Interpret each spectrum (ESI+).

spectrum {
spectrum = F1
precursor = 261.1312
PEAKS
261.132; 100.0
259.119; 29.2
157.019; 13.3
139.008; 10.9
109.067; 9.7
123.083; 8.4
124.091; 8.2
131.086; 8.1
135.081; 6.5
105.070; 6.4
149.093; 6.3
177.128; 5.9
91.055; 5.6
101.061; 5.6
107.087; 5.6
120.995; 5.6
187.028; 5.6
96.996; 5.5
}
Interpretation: Small ions: 131.086 C10H11+, 107.087 C8H11+. Retention 5.6 min.

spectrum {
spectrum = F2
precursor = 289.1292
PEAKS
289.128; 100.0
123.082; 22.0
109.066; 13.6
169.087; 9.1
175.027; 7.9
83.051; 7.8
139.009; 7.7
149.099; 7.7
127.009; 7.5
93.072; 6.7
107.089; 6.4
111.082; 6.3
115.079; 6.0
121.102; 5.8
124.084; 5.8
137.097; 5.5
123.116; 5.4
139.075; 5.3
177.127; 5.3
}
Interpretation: Neutral losses: C6H12O6 to 109.066. Small ions: 121.102 C9H13+, 109.066 C7H9O+. Retention 6.1 min.

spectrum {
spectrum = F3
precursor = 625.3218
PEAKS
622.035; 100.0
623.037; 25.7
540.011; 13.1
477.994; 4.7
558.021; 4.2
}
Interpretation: Ion formula probably C30H50NaO12+. Another ion of the same compound would help confirm this. Some main peaks are unassigned, so the spectrum may be mixed. Retention 6.3 min.

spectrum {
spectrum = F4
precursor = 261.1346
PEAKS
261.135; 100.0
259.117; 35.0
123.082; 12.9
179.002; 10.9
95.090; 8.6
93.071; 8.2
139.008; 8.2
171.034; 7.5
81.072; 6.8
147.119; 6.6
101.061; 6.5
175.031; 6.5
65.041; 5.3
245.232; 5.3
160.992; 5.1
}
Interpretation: Neutral losses: C6H12O6 to 81.072. Small ions: 93.071 C7H9+, 81.072 C6H9+. Retention 7.2 min.

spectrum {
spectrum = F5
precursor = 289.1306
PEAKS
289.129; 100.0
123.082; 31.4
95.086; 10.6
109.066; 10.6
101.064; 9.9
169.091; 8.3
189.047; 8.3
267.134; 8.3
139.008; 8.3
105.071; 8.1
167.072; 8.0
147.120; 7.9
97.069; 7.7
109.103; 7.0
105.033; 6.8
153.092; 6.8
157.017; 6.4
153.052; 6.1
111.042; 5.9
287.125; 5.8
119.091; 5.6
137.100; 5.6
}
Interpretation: Tentative formulas, best first: C12H22N2O4P+, score 0.13. Neutral losses: C6H12O6 to 109.066. Small ions: 95.086 C7H11+. Retention 7.2 min.

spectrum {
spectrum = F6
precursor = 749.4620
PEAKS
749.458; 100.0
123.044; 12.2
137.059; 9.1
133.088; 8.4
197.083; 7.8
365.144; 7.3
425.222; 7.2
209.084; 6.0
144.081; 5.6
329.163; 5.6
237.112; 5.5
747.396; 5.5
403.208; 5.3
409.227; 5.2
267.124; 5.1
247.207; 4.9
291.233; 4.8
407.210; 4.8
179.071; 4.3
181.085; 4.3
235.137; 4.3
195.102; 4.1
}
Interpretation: No annotation. Retention 7.4 min.

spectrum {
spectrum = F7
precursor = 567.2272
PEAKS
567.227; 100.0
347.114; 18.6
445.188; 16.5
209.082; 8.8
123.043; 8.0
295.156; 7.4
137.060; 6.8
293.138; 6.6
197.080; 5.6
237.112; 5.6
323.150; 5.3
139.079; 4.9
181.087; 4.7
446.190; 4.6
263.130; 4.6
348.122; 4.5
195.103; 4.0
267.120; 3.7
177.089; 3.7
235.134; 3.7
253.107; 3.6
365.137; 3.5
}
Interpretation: Tentative formulas, best first: C31H35O10+, score 0.09. Retention 7.4 min.

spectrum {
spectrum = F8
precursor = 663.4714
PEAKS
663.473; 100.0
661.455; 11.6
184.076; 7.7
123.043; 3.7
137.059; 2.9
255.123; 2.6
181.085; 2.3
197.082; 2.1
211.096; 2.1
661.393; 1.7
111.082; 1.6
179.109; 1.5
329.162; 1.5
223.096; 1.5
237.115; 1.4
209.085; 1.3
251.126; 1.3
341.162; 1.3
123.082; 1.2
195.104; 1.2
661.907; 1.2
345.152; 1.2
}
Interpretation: Small ions: 111.082 C7H11O+. Retention 7.6 min.

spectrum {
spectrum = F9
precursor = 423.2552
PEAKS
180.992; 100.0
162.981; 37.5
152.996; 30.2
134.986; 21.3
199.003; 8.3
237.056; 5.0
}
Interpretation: Ion formula probably C20H40O7P+. This scan alone may not settle the call. Some main peaks are unassigned, so the spectrum may be mixed. Retention 7.9 min.

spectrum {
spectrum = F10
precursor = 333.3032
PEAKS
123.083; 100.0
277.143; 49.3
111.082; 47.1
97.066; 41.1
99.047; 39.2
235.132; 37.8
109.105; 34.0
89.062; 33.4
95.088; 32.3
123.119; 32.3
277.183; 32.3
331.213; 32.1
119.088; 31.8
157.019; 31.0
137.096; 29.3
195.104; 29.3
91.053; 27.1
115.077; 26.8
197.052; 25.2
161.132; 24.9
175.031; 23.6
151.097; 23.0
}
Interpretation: Small ions: 111.082 C7H11O+, 97.066 C6H9O+. Retention 8.0 min.

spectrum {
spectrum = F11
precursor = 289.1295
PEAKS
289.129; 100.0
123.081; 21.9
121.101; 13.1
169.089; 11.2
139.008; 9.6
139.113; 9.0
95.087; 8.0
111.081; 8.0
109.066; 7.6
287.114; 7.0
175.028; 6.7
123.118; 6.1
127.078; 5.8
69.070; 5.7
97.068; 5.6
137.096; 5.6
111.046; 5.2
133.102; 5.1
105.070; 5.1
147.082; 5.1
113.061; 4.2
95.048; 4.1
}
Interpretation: Neutral losses: C6H10O5 to 127.078, C6H12O6 to 109.066. Small ions: 123.118 C9H15+, 113.061 C6H9O2+, 95.087 C7H11+, 69.070 C5H9+. Retention 8.2 min.

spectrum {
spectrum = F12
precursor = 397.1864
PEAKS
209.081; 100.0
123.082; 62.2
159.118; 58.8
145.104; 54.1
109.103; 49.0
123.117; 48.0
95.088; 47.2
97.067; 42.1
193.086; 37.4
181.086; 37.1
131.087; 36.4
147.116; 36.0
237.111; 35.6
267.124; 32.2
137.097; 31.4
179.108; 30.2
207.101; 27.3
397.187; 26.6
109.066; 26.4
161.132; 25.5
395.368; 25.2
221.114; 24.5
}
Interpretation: Ion formula probably C18H30NaO8+. This spectrum alone may not be enough to confirm it. Estimated probability 0.57. Retention 8.3 min.
Annotated peaks: 109.066 C7H9O+; 123.117 C9H15+; 131.087 C10H11+; 137.097 C9H13O+; 159.118 C12H15+; 161.132 C12H17+; 179.108 C11H15O2+; 221.114 C11H18NaO3+; 397.187 C18H30NaO8+ (precursor)

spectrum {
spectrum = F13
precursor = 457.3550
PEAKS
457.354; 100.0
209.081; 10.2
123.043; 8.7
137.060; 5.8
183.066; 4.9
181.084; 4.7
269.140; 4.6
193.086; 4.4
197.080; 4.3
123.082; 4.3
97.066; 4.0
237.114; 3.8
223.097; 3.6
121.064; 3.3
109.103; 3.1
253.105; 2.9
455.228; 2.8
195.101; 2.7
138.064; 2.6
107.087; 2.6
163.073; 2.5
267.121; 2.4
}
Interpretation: Unknown. Retention 8.3 min.

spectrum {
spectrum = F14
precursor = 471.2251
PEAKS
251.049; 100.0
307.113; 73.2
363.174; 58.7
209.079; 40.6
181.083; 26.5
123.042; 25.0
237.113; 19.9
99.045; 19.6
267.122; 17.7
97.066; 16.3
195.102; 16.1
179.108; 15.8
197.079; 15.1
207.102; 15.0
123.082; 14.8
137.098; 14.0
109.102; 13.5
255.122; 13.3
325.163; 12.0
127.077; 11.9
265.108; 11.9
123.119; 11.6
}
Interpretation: Small ions: 127.077 C7H11O2+, 109.102 C8H13+. Retention 8.4 min.

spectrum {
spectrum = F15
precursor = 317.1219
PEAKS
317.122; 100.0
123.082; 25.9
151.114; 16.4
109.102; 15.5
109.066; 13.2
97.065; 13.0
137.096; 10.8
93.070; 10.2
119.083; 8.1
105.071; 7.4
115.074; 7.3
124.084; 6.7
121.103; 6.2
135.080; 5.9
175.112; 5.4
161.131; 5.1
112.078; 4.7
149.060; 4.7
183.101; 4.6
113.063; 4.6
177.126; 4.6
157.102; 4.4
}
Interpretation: Small ions: 109.102 C8H13+, 93.070 C7H9+. Retention 11.5 min.

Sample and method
MS platform: maXis
Run details: run type: blank; method: C18 RP-UHPLC, positive ESI, Bruker maXis Impact HD
Data set: feeding study
